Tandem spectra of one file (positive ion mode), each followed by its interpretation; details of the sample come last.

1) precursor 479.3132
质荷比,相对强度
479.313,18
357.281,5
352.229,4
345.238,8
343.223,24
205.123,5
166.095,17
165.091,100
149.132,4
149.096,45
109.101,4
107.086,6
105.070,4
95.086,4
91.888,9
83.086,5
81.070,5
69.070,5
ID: Best ion formula, uncertain: C29H44NaO4+. Another ion of the same compound would help confirm this. Confidence 0.51. RT = 377 s.
Fragment ions: 479.313 C29H44NaO4+ precursor | 357.281 C24H37O2+ | 205.123 C13H17O2+ | 165.091 C10H13O2+ | 149.132 C11H17+ | 149.096 C10H13O+ | 109.101 C8H13+ | 107.086 C8H11+ | 83.086 C6H11+ | 81.070 C6H9+ | 69.070 C5H9+

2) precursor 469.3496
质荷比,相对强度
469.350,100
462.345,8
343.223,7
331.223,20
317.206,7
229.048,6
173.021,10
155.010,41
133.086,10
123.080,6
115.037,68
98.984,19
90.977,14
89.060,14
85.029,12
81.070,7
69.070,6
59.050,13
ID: Small ions: 133.086 C6H13O3+, 123.080 C8H11O+, 89.060 C4H9O2+, 85.029 C4H5O2+, 81.070 C6H9+, 69.070 C5H9+, 59.050 C3H7O+. RT = 379 s

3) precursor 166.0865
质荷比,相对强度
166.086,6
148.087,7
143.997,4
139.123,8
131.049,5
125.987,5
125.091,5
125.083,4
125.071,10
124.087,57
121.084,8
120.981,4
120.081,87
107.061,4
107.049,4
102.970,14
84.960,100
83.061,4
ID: [M+H]+ of C9H11NO2, probably Phenylalanine, NC(Cc1ccccc1)C(=O)O. RT = 380 s

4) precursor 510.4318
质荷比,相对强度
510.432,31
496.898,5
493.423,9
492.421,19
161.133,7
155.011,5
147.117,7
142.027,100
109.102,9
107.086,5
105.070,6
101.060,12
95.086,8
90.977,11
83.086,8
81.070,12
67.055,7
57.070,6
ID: Mass differences fit H2O to 492.421. Small ions: 161.133 C12H17+, 147.117 C11H15+, 109.102 C8H13+, 107.086 C8H11+, 105.070 C8H9+, 101.060 C5H9O2+, 95.086 C7H11+, 83.086 C6H11+, 81.070 C6H9+, 67.055 C5H7+, 57.070 C4H9+. RT = 387 s

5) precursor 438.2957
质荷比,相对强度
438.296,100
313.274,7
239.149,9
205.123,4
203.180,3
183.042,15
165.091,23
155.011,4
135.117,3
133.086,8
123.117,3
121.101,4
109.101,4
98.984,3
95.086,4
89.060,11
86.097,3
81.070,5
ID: Small ions: 135.117 C10H15+, 133.086 C6H13O3+, 123.117 C9H15+, 121.101 C9H13+, 109.101 C8H13+, 95.086 C7H11+, 89.060 C4H9O2+, 86.097 C5H12N+, 81.070 C6H9+. RT = 399 s

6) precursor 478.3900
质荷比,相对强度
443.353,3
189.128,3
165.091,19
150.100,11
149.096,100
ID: Tentatively 13'-carboxy-alpha-tocopherol, Cc1c(C)c2c(c(C)c1O)CCC(C)(CCCC(C)CCCC(C)CCCC(C)C(=O)O)O2 or a related isomer (C29H48O4, [M+NH4]+). Confidence 0.53. RT = 399 s.
Fragment ions: 165.091 C10H13O2+ | 149.096 C10H13O+
Ranked candidates for C29H48O4 [M+NH4]+: 13'-carboxy-alpha-tocopherol, Cc1c(C)c2c(c(C)c1O)CCC(C)(CCCC(C)CCCC(C)CCCC(C)C(=O)O)O2: 0.53 | CCCC(Oc1c(C)c(C)c2c(c1C)CCC(C)(CCCC(C)CCCC(C)C)O2)C(=O)O: 0.04 | Cc1c(O)cc2c(c1C)OC(C)(CCCC(C)C(CCC(C)CCCC(C)C)C(=O)O)CC2: 0.03 | something else: 0.40

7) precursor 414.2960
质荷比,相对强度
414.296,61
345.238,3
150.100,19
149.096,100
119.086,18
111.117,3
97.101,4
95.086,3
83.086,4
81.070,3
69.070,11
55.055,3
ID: Tentative formulas, best first: C21H40N3O5+, score 0.33. Small ions: 149.096 C10H13O+, 119.086 C9H11+, 69.070 C5H9+. RT = 417 s

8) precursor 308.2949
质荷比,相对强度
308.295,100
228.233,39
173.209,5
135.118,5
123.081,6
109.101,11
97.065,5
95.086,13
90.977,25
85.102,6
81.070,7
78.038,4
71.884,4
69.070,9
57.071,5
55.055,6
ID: Best ion formula, uncertain: C20H38NO+. Confidence 0.78. RT = 419 s.
Fragment ions: 308.295 C20H38NO+ precursor | 228.233 C14H30NO+ | 135.118 C10H15+ | 123.081 C8H11O+ | 109.101 C8H13+ | 97.065 C6H9O+ | 95.086 C7H11+ | 85.102 C6H13+ | 81.070 C6H9+ | 69.070 C5H9+ | 57.071 C4H9+ | 55.055 C4H7+

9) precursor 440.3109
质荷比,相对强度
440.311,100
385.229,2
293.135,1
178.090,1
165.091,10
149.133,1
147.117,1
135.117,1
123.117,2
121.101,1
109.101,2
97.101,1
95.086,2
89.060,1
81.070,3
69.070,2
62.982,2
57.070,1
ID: Small ions: 149.133 C11H17+, 147.117 C11H15+, 135.117 C10H15+, 123.117 C9H15+, 121.101 C9H13+, 109.101 C8H13+, 97.101 C7H13+, 95.086 C7H11+, 89.060 C4H9O2+, 81.070 C6H9+, 69.070 C5H9+, 57.070 C4H9+. RT = 419 s

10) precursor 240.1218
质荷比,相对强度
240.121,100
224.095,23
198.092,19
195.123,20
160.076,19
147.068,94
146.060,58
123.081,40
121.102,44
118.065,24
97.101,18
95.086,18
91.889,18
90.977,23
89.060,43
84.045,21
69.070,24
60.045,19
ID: Best ion formula, uncertain: C15H15N2O+. What was isolated is the M+1 isotope of that ion. Confidence 0.75. RT = 436 s

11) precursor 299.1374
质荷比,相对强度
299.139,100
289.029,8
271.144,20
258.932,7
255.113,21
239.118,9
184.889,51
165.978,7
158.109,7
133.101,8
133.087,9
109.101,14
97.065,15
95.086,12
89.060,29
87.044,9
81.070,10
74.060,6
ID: Mass differences fit C2H4O2 to 239.118. Small ions: 133.101 C10H13+, 133.087 C6H13O3+, 109.101 C8H13+, 97.065 C6H9O+, 95.086 C7H11+, 89.060 C4H9O2+, 87.044 C4H7O2+, 81.070 C6H9+, 74.060 C3H8NO+. RT = 445 s

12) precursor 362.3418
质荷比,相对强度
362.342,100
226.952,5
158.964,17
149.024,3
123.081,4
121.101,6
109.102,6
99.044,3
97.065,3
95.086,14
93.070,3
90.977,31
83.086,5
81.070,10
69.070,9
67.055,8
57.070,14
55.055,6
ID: Composition C24H44NO+; not identified further. Confidence 1.00. RT = 447 s.
Fragment ions: 362.342 C24H44NO+ precursor | 123.081 C8H11O+ | 121.101 C9H13+ | 109.102 C8H13+ | 97.065 C6H9O+ | 95.086 C7H11+ | 93.070 C7H9+ | 83.086 C6H11+ | 81.070 C6H9+ | 69.070 C5H9+ | 67.055 C5H7+ | 57.070 C4H9+ | 55.055 C4H7+

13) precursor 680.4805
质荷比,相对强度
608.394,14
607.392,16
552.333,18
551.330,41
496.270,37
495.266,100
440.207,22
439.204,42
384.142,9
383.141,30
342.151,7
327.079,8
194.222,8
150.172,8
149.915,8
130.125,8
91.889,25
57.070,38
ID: Tentatively Tris(2,4-di-tert-butylphenyl)phosphate, CC(C)(C)c1ccc(OP(=O)(Oc2ccc(C(C)(C)C)cc2C(C)(C)C)Oc2ccc(C(C)(C)C)cc2C(C)(C)C)c(C(C)(C)C)c1 or a related isomer (C42H63O4P, [M+NH4]+). Confidence 0.59. RT = 451 s.
Fragment ions: 607.392 C38H56O4P+ | 551.330 C34H48O4P+ | 495.266 C30H40O4P+ | 439.204 C26H32O4P+ | 383.141 C22H24O4P+ | 327.079 C18H16O4P+ | 57.070 C4H9+
Ranked candidates for C42H63O4P [M+NH4]+: Tris(2,4-di-tert-butylphenyl)phosphate, CC(C)(C)c1ccc(OP(=O)(Oc2ccc(C(C)(C)C)cc2C(C)(C)C)Oc2ccc(C(C)(C)C)cc2C(C)(C)C)c(C(C)(C)C)c1: 0.45 | tris(3,5-ditert-butylphenyl) phosphate, CC(C)(C)c1cc(OP(=O)(Oc2cc(C(C)(C)C)cc(C(C)(C)C)c2)Oc2cc(C(C)(C)C)cc(C(C)(C)C)c2)cc(C(C)(C)C)c1: 0.03 | something else: 0.52

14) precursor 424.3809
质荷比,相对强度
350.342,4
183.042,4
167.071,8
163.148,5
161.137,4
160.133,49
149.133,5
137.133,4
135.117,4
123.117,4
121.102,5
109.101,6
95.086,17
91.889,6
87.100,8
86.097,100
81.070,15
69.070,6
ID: Likely the lipid FA 20:1 amide of leucine (C26H49NO3, [M+H]+). Confidence 0.75. RT = 451 s.
Fragment ions: 167.071 C9H11O3+ | 163.148 C12H19+ | 160.133 C8H18NO2+ | 149.133 C11H17+ | 123.117 C9H15+ | 121.102 C9H13+ | 109.101 C8H13+ | 95.086 C7H11+ | 86.097 C5H12N+ | 81.070 C6H9+ | 69.070 C5H9+

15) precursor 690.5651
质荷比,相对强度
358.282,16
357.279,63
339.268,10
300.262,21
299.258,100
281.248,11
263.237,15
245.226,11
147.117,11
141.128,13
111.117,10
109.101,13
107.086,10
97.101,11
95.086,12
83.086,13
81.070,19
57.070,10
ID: C42H76NO6+; most likely C42H72O6 as [M+NH4]+. No structure assigned. Confidence 0.75. RT = 480 s.
Fragment ions: 357.279 C24H37O2+ | 339.268 C24H35O+ | 299.258 C18H35O3+ | 281.248 C18H33O2+ | 263.237 C18H31O+ | 245.226 C18H29+ | 147.117 C11H15+ | 141.128 C9H17O+ | 111.117 C8H15+ | 109.101 C8H13+ | 107.086 C8H11+ | 97.101 C7H13+ | 95.086 C7H11+ | 83.086 C6H11+ | 81.070 C6H9+ | 57.070 C4H9+

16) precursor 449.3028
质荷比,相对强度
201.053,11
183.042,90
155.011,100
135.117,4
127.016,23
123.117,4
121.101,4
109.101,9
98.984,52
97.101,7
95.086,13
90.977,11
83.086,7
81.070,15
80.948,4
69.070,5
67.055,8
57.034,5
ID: A weak lead: LPA O-20:2, C23H45O6P, [M+H]+. Confidence 0.66. RT = 504 s.
Fragment ions: 201.053 C5H14O6P+ | 183.042 C5H12O5P+ | 155.011 C3H8O5P+ | 135.117 C10H15+ | 127.016 C2H8O4P+ | 123.117 C9H15+ | 109.101 C8H13+ | 98.984 H4O4P+ | 97.101 C7H13+ | 95.086 C7H11+ | 83.086 C6H11+ | 81.070 C6H9+ | 69.070 C5H9+ | 67.055 C5H7+ | 57.034 C3H5O+
